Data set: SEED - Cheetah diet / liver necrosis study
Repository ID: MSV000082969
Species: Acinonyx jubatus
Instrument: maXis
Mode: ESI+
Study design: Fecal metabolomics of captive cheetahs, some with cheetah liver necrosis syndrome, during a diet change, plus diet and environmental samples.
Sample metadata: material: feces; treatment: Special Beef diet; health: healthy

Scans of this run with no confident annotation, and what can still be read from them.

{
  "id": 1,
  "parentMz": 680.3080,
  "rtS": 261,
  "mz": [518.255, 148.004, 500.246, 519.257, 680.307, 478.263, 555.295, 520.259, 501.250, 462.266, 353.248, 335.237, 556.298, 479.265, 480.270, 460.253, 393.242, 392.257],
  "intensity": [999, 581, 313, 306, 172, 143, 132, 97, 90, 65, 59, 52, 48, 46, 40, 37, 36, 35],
  "annotation": ["C26H41NNaO6S+", "C2H7NNaO3S+", "C26H39NNaO5S+", "", "C32H51NNaO11S+ precursor", "", "", "", "", "", "", "", "", "", "", "", "", ""]
}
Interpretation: Tentative composition C32H51NNaO11S+.

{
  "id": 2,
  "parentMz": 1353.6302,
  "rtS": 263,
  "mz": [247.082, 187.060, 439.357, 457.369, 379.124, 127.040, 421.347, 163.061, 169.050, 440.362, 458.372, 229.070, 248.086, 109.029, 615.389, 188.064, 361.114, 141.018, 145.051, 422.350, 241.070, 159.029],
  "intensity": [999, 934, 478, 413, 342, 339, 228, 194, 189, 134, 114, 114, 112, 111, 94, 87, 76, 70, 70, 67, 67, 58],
  "annotation": ["C10H15O7+", "C8H11O5+", "C30H47O2+", "C30H49O3+", "C15H23O11+", "C6H7O3+", "C30H45O+", "C6H11O5+", "C8H9O4+", "", "", "C10H13O6+", "", "C6H5O2+", "", "", "C15H21O10+", "C6H5O4+", "C6H9O4+", "", "C11H13O6+", "C6H7O5+"]
}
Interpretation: Tentative composition C63H101O31+.

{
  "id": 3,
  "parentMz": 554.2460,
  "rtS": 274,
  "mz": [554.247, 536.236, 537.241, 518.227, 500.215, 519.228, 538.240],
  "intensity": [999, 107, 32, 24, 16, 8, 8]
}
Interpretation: Losses from the precursor: H2O to 536.236, 2 H2O to 518.227, 3 H2O to 500.215.

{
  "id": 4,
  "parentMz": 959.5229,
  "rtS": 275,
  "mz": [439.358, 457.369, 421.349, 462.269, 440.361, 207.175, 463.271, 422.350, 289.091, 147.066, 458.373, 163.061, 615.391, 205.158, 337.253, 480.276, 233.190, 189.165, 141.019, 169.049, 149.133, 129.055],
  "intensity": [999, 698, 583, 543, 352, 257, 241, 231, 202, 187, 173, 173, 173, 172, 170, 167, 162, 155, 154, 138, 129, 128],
  "annotation": ["C30H47O2+", "C30H49O3+", "C30H45O+", "", "", "C14H23O+", "", "", "C12H17O8+", "C6H11O4+", "", "C6H11O5+", "C36H55O8+", "", "C24H33O+", "", "C16H25O+", "C14H21+", "C6H5O4+", "C8H9O4+", "C11H17+", "C6H9O3+"]
}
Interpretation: [M+H]+ of C48H78O19; a weak lead is CC1OC(OC2C(OC3C(OC4CCC5(C)C(CCC6(C)C5CC=C5C7CC(C)(CO)CC(O)C7(C)CCC56C)C4(C)CO)OC(C(=O)O)C(O)C3O)OC(CO)C(O)C2O)C(O)C(O)C1O or something close to it.
Candidates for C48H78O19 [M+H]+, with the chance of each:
  0.26 CC1OC(OC2C(OC3C(OC4CCC5(C)C(CCC6(C)C5CC=C5C7CC(C)(CO)CC(O)C7(C)CCC56C)C4(C)CO)OC(C(=O)O)C(O)C3O)OC(CO)C(O)C2O)C(O)C(O)C1O
  0.11 soyasaponin A3, CC1OC(OC2C(OC3C(OC4CCC5(C)C(CCC6(C)C5CC=C5C7CC(C)(C)C(O)C(O)C7(C)CCC56C)C4(C)CO)OC(C(=O)O)C(O)C3O)OC(CO)C(O)C2O)C(O)C(O)C1O
  0.05 CC1OC(OC2C(OC3C(OC4CCC5(C)C(CCC6(C)C5CC=C5C7CC(C)(CO)C(C)C(O)C7(C)CCC56C)C4CO)OC(C(=O)O)C(O)C3O)OC(CO)C(O)C2O)C(O)C(O)C1O
  0.58 other

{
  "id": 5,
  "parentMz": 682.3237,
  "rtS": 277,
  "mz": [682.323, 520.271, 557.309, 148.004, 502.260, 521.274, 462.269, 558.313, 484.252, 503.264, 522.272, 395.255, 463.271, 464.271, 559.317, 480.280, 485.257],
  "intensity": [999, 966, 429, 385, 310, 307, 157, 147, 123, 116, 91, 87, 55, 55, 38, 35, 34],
  "annotation": ["C32H53NNaO11S+ precursor", "C26H43NNaO6S+", "C30H46NaO8+", "", "C26H41NNaO5S+", "", "", "", "", "", "", "C24H36NaO3+", "", "", "", "", ""]
}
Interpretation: C32H53NNaO11S+; most likely C32H53NO11S as [M+Na]+. No structure assigned.
Candidates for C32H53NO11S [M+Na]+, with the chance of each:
  0.14 CC(CCC(=O)NCCS(=O)(=O)O)C1CCC2C3C(=O)CC4CC(OC5OC(CO)C(O)C(O)C5O)CCC4(C)C3CCC12C (in silico)
  0.04 CC(CCC(=O)NCCS(=O)(=O)O)C1CCC2C3C(OC4OC(CO)C(O)C(O)C4O)CC4CC(=O)CCC4(C)C3CCC12C (in silico)
  0.82 other

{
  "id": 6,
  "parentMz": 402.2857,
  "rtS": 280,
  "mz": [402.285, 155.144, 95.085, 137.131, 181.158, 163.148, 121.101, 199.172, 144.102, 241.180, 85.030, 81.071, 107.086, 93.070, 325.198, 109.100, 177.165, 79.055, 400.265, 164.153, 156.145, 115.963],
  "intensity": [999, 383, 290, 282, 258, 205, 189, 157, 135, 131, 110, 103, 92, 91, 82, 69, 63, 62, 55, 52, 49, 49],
  "annotation": ["C21H40NO6+ precursor", "C10H19O+", "C7H11+", "", "", "C12H19+", "C9H13+", "", "C7H14NO2+", "C14H25O3+", "", "", "C8H11+", "C7H9+", "", "C8H13+", "", "C6H7+", "", "", "", ""]
}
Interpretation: C21H40NO6+; most likely C21H39NO6 as [M+H]+. No structure assigned.

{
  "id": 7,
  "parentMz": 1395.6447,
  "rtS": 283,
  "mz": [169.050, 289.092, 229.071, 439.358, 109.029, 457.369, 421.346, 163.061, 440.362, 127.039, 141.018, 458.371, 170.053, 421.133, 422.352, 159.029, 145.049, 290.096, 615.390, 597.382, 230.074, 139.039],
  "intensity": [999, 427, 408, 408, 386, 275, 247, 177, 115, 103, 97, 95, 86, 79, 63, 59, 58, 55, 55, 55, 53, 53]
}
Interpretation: Fragments with one fitting formula: 139.039 C7H7O3+, 127.039 C6H7O3+, 109.029 C6H5O2+.

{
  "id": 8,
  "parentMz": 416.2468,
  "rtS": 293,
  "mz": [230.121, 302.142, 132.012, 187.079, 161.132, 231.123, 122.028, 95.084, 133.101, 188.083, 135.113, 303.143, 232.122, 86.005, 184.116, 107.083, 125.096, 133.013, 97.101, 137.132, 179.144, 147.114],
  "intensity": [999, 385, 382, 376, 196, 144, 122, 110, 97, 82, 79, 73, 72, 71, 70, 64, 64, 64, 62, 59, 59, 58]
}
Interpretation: Fragments with one fitting formula: 137.132 C10H17+, 135.113 C5H15N2O2+, 125.096 C8H13O+, 97.101 C7H13+. Formula candidates: C21H38NO5S+, score 0.42.

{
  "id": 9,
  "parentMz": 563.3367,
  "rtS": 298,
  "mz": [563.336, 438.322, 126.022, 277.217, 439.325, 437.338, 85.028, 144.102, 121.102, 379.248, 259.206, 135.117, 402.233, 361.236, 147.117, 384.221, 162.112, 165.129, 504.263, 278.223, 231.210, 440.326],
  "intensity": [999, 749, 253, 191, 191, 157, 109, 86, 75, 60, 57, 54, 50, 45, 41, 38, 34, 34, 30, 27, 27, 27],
  "annotation": ["C27H51N2O8S+ precursor", "C25H44NO5+", "", "C18H29O2+", "", "C25H45N2O4+", "C4H5O2+", "C7H14NO2+", "C9H13+", "C22H35O5+", "C18H27O+", "C10H15+", "", "", "C11H15+", "C20H34NO4S+", "C7H16NO3+", "C11H17O+", "C24H42NO8S+", "", "", ""]
}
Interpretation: Tentative composition C27H51N2O8S+.
Candidates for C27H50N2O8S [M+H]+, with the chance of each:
  0.18 C[N+](C)(C)CC(CC(=O)[O-])OC(=O)CCCCCCCC=CCCCCCCCC(=O)NCCS(=O)(=O)O (in silico)
  0.82 other

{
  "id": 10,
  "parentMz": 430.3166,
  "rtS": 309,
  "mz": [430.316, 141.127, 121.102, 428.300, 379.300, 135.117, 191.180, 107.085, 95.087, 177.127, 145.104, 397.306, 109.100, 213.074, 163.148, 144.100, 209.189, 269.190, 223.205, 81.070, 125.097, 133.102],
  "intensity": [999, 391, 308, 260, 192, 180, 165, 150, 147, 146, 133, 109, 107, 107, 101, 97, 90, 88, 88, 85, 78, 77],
  "annotation": ["C23H44NO6+ precursor", "C9H17O+", "C9H13+", "", "", "C10H15+", "C14H23+", "C8H11+", "", "C12H17O+", "", "", "C8H13+", "", "C12H19+", "", "", "", "C15H27O+", "C6H9+", "C8H13O+", "C10H13+"]
}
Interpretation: The ion is C23H44NO6+. This scan alone may not settle the call.

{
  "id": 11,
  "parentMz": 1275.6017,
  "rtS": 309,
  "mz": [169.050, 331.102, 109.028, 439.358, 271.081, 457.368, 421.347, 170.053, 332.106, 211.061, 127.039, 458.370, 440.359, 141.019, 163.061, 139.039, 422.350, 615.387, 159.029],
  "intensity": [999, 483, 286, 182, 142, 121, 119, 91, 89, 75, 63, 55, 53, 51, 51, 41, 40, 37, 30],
  "annotation": ["C8H9O4+", "C14H19O9+", "C6H5O2+", "C30H47O2+", "C12H15O7+", "C30H49O3+", "C30H45O+", "", "", "C10H11O5+", "C6H7O3+", "", "", "C6H5O4+", "C6H11O5+", "C7H7O3+", "", "", ""]
}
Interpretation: [M+H]+ of C61H94O28; probably Soyasaponin Af, CC(=O)OCC1OC(OC2C(O)COC(OC3C(O)C(C)(C)CC4C5=CCC6C7(C)CCC(OC8OC(C(=O)O)C(O)C(O)C8OC8OC(CO)C(O)C(O)C8O)C(C)(CO)C7CCC6(C)C5(C)CCC43C)C2O)C(OC(C)=O)C(OC(C)=O)C1OC(C)=O or a near isomer. Likely class: Organooxygen compounds.
Candidates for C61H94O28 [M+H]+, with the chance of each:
  0.78 Soyasaponin Af, CC(=O)OCC1OC(OC2C(O)COC(OC3C(O)C(C)(C)CC4C5=CCC6C7(C)CCC(OC8OC(C(=O)O)C(O)C(O)C8OC8OC(CO)C(O)C(O)C8O)C(C)(CO)C7CCC6(C)C5(C)CCC43C)C2O)C(OC(C)=O)C(OC(C)=O)C1OC(C)=O
  0.22 other

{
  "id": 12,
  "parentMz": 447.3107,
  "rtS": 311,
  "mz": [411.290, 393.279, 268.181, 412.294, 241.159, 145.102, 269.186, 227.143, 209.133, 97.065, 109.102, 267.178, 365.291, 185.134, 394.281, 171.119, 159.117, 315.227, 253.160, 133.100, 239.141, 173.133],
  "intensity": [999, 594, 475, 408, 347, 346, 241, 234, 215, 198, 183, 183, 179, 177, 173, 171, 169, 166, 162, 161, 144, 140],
  "annotation": ["C27H39O3+", "C27H37O2+", "", "", "C17H21O+", "C11H13+", "", "C16H19O+", "C16H17+", "C6H9O+", "", "", "", "C14H17+", "", "", "C12H15+", "", "", "", "", "C13H17+"]
}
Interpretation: [M+H]+ of C27H42O5; best candidate, uncertain: 7alpha,12alpha-dihydroxy-3-oxocholest-4-en-27-oic acid, CC(CCCC(C)C1CCC2C3C(O)CC4=CC(=O)CCC4(C)C3CC(O)C12C)C(=O)O.
Candidates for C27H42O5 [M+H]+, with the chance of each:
  0.68 7alpha,12alpha-dihydroxy-3-oxocholest-4-en-27-oic acid, CC(CCCC(C)C1CCC2C3C(O)CC4=CC(=O)CCC4(C)C3CC(O)C12C)C(=O)O
  0.05 CC(CCC(=O)C(C)(C)O)C1CCC2C3C(O)CC4=CC(=O)CCC4(C)C3CC(O)C12C
  0.27 other

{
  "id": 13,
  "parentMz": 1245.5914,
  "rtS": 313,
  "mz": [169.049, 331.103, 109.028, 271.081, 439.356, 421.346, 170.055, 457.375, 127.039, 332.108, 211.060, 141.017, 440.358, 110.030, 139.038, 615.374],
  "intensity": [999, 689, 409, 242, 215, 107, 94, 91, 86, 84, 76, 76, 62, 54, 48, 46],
  "annotation": ["C8H9O4+", "C14H19O9+", "C6H5O2+", "C12H15O7+", "C30H47O2+", "C30H45O+", "", "", "C6H7O3+", "", "C10H11O5+", "", "", "", "", ""]
}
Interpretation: [M+H]+ of C60H92O27; a weak lead is Soyasaponin Ah, CC(=O)OCC1OC(OC2C(O)COC(OC3C(O)C(C)(C)CC4C5=CCC6C7(C)CCC(OC8OC(C(=O)O)C(O)C(O)C8OC8OCC(O)C(O)C8O)C(C)(CO)C7CCC6(C)C5(C)CCC43C)C2O)C(OC(C)=O)C(OC(C)=O)C1OC(C)=O or something close to it. Likely class: Prenol lipids.
Candidates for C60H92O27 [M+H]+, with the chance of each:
  0.69 Soyasaponin Ah, CC(=O)OCC1OC(OC2C(O)COC(OC3C(O)C(C)(C)CC4C5=CCC6C7(C)CCC(OC8OC(C(=O)O)C(O)C(O)C8OC8OCC(O)C(O)C8O)C(C)(CO)C7CCC6(C)C5(C)CCC43C)C2O)C(OC(C)=O)C(OC(C)=O)C1OC(C)=O
  0.31 other

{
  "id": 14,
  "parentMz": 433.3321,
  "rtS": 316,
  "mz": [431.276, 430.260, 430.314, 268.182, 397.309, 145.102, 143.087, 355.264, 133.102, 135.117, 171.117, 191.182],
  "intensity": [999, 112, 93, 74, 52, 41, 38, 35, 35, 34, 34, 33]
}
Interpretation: Tentative composition C27H45O4+. This scan alone may not settle the call. Much of the strong signal is not assigned to this ion.

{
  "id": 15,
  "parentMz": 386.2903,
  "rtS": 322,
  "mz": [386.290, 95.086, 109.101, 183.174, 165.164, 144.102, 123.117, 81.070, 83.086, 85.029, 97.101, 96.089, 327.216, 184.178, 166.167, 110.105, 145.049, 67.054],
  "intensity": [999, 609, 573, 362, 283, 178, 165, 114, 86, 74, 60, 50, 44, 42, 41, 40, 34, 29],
  "annotation": ["C21H40NO5+ precursor", "C7H11+", "C8H13+", "C12H23O+", "C12H21+", "C7H14NO2+", "C9H15+", "C6H9+", "C6H11+", "C4H5O2+", "C7H13+", "", "C18H31O5+", "", "", "", "C6H9O4+", "C5H7+"]
}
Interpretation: C21H40NO5+; most likely C21H39NO5 as [M+H]+. No structure assigned.
